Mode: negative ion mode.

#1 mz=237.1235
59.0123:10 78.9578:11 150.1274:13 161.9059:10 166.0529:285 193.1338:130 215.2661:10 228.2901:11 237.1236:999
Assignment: Tentative composition C12H17N2O3-. This scan alone may not settle the call. Retention time: 24.9 min. Collision energy 35.

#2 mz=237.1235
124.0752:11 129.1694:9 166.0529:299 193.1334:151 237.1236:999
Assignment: Tentative composition C12H17N2O3-. Retention time: 24.0 min. Collision energy 35.

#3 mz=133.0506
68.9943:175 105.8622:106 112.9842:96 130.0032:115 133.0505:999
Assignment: Tentative composition C5H9O4-. Retention time: 25.1 min. Collision energy 35.

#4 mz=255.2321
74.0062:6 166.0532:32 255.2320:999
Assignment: Tentative composition C16H31O2-. This scan alone may not settle the call. Retention time: 24.3 min. Collision energy 35.

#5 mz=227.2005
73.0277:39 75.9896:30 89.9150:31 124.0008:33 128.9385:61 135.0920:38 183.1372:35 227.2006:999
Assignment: Tentative composition C14H27O2-. This scan alone may not settle the call. Retention time: 24.5 min. Collision energy 35.

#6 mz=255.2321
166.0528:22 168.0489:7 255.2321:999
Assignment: Tentative composition C16H31O2-. Retention time: 25.1 min. Collision energy 35.

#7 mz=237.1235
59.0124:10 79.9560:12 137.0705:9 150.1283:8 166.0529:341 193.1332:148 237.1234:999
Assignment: Tentative composition C12H17N2O3-. Retention time: 25.3 min. Collision energy 35.

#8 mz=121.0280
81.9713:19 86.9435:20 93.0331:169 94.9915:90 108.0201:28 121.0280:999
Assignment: Precursor loses CO to 93.0331. Fragments with one fitting formula: 108.0201 C4H2N3O-. Formula: undetermined. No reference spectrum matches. Retention time: 24.2 min. Collision energy 35.

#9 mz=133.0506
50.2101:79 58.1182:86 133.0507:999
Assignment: Tentative composition C5H9O4-. This scan alone may not settle the call. Retention time: 24.2 min. Collision energy 35.

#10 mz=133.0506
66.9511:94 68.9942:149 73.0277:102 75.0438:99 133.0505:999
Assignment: Tentative composition C5H9O4-. Retention time: 24.6 min. Collision energy 35.

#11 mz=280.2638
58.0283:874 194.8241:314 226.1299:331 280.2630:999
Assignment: Tentative composition C18H34NO-. Some main peaks are unassigned, so the spectrum may be mixed. Retention time: 24.6 min. Collision energy 35.

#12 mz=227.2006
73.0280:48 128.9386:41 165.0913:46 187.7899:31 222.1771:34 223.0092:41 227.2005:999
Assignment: Tentative composition C14H27O2-. Retention time: 24.9 min. Collision energy 35.

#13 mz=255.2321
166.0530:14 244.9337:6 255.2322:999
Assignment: Ion formula C16H31O2-; adduct and structure open. This scan alone may not settle the call. Retention time: 24.7 min. Collision energy 35.

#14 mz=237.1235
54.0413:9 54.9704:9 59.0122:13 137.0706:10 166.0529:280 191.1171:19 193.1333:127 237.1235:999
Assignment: Tentative composition C12H17N2O3-. This scan alone may not settle the call. Retention time: 24.5 min. Collision energy 35.

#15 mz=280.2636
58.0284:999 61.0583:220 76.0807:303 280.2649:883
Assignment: Tentative composition C18H34NO-. Retention time: 24.1 min. Collision energy 35.

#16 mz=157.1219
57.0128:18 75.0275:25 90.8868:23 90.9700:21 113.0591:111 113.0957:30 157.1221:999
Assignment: Ion formula C9H17O2-; adduct and structure open. This scan alone may not settle the call. Retention time: 24.9 min. Collision energy 35.

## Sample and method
Source: Mus musculus
MS platform: Thermo Q Exactive Orbitrap
Genotype: Akita diabetic dam
Material: fetal heart
Treatment: 13C-glucose infusion of dam for 3 hours
Health: diabetic pregnancy (hyperglycemic)
Time: embryonic day 10
Sample: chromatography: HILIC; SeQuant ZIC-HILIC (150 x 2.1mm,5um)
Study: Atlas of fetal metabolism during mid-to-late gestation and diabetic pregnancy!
